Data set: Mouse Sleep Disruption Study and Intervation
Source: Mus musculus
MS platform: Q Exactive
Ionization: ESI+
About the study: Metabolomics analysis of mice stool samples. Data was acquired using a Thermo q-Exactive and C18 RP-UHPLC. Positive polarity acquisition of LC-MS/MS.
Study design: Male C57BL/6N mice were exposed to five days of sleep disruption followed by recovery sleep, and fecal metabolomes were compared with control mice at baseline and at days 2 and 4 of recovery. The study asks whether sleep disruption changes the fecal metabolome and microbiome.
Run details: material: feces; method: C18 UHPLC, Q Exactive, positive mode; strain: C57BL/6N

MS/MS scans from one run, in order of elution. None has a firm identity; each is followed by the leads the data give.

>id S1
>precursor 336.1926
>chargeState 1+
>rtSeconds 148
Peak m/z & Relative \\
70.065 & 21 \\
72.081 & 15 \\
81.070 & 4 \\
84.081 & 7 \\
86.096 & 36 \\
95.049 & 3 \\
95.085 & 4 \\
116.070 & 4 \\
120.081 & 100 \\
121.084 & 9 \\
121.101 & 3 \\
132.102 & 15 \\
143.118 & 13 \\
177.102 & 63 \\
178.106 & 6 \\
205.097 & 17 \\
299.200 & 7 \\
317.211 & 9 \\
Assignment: Tentatively Gly-Leu-Phe, CC(C)CC(NC(=O)CN)C(=O)NC(Cc1ccccc1)C(=O)O or a related isomer (C17H25N3O4, [M+H]+).
Peak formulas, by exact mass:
  70.065 C4H8N+
  72.081 C4H10N+
  84.081 C5H10N+
  86.096 C5H12N+
  120.081 C8H10N+
  132.102 C6H14NO2+
  143.118 C7H15N2O+
  177.102 C10H13N2O+
  205.097 C11H13N2O2+
Chance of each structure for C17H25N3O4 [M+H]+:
  Gly-Leu-Phe, CC(C)CC(NC(=O)CN)C(=O)NC(Cc1ccccc1)C(=O)O 0.29
  Gly-Phe-Leu, CC(C)CC(NC(=O)C(Cc1ccccc1)NC(=O)CN)C(=O)O 0.05
  Gly-Phe-Ile, CCC(C)C(NC(=O)C(Cc1ccccc1)NC(=O)CN)C(=O)O 0.05
  Gly-Ile-Phe, CCC(C)C(NC(=O)CN)C(=O)NC(Cc1ccccc1)C(=O)O 0.05
  not listed 0.56

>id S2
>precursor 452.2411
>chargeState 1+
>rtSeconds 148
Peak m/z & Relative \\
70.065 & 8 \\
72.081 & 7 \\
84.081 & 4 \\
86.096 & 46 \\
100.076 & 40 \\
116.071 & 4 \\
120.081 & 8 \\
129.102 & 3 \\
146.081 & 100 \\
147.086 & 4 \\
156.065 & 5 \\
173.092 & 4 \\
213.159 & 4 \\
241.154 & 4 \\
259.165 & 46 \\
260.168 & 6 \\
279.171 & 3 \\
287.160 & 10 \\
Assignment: Low-mass fragments fit 146.081 C6H12NO3+, 120.081 C8H10N+, 86.096 C5H12N+, 72.081 C4H10N+, 70.065 C4H8N+. Possible markers: 86.096 (leucine or isoleucine immonium).

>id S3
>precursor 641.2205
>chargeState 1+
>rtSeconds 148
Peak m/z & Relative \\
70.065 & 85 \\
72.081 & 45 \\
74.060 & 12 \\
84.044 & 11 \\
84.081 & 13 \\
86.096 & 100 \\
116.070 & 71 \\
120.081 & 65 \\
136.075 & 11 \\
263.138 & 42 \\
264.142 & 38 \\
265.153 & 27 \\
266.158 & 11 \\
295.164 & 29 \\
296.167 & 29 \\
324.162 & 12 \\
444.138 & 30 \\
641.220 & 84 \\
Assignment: Low-mass fragments fit 120.081 C8H10N+, 116.070 C5H10NO2+, 86.096 C5H12N+, 84.081 C5H10N+, 84.044 C4H6NO+, 74.060 C3H8NO+, 72.081 C4H10N+, 70.065 C4H8N+. Possible markers: 120.081 (phenylalanine immonium), 86.096 (leucine or isoleucine immonium), 70.065 (proline immonium).

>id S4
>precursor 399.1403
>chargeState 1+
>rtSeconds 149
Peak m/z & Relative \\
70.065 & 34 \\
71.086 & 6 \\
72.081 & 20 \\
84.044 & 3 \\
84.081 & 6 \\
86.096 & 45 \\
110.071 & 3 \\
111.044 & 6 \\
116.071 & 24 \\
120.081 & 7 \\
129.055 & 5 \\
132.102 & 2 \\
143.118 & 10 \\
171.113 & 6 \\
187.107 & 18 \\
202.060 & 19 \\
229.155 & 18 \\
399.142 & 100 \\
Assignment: Low-mass fragments fit 120.081 C8H10N+, 116.071 C5H10NO2+, 86.096 C5H12N+, 84.081 C5H10N+, 84.044 C4H6NO+, 72.081 C4H10N+, 71.086 C5H11+, 70.065 C4H8N+. Possible markers: 86.096 (leucine or isoleucine immonium), 70.065 (proline immonium). Candidate ion formulas, none certain: C18H27N2O4S2+, score 0.08.

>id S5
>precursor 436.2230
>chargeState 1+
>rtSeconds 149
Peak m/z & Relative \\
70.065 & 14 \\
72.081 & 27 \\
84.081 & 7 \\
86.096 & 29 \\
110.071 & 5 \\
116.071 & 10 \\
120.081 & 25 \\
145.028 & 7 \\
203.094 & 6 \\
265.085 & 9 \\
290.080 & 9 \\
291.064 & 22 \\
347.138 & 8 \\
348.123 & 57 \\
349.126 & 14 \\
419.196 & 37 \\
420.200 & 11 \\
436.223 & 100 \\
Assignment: Likely formula C25H29N3O4 ([M+H]+, ion C25H30N3O4+).
Peak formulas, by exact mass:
  70.065 C4H8N+
  72.081 C4H10N+
  84.081 C5H10N+
  86.096 C5H12N+
  110.071 C5H8N3+
  116.071 C5H10NO2+
  120.081 C8H10N+
  145.028 C9H5O2+
  203.094 C12H13NO2+•
  265.085 C17H13O3+
  290.080 C18H12NO3+
  291.064 C18H11O4+
  347.138 C21H19N2O3+
  348.123 C21H18NO4+
  419.196 C25H27N2O4+
  436.223 precursor
Chance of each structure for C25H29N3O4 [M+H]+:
  Cadabicine, O=C1C=Cc2ccc(O)c(c2)Oc2ccc(cc2)C=CC(=O)NCCCNCCCCN1 0.22
  O=C1C=Cc2ccc(cc2)Oc2cc(ccc2O)C=CC(=O)NCCCNCCCCN1 (in silico) 0.06
  not listed 0.72

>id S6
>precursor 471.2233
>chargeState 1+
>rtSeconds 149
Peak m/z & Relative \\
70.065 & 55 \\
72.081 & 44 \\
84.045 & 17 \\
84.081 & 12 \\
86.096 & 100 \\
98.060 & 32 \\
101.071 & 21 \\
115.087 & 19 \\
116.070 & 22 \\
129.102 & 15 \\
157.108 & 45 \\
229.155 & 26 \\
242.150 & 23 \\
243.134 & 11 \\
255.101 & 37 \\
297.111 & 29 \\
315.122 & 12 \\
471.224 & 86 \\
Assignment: Low-mass fragments fit 116.070 C5H10NO2+, 115.087 C5H11N2O+, 101.071 C4H9N2O+, 86.096 C5H12N+, 84.081 C5H10N+, 84.045 C4H6NO+, 72.081 C4H10N+, 70.065 C4H8N+. Possible markers: 86.096 (leucine or isoleucine immonium), 84.045 (glutamate or glutamine fragment), 70.065 (proline immonium).

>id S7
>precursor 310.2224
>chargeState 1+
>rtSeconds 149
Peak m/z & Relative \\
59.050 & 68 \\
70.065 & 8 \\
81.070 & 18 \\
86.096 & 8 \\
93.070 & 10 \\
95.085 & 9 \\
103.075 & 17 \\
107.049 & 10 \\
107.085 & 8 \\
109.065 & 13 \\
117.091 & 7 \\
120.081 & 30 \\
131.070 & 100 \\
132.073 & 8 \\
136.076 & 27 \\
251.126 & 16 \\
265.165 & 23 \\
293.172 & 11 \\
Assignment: Mass differences fit C2H7N to 265.165. Low-mass fragments fit 107.085 C8H11+, 95.085 C7H11+, 93.070 C7H9+, 86.096 C5H12N+, 81.070 C6H9+, 70.065 C4H8N+, 59.050 C3H7O+. Candidate ion formulas, none certain: C14H32NO6+, score 0.39.

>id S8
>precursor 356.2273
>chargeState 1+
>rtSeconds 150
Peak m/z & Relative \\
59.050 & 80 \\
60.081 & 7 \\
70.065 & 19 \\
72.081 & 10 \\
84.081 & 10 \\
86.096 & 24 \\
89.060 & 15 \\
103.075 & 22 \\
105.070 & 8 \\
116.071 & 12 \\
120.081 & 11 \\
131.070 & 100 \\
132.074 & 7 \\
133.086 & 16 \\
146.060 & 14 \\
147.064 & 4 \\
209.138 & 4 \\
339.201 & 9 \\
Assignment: Tentative composition C15H34NO8+. The call may need more than this one scan.
Peak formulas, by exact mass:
  59.050 C3H7O+
  89.060 C4H9O2+
  103.075 C5H11O2+
  105.070 C8H9+
  131.070 C6H11O3+
  133.086 C6H13O3+
  339.201 C15H31O8+
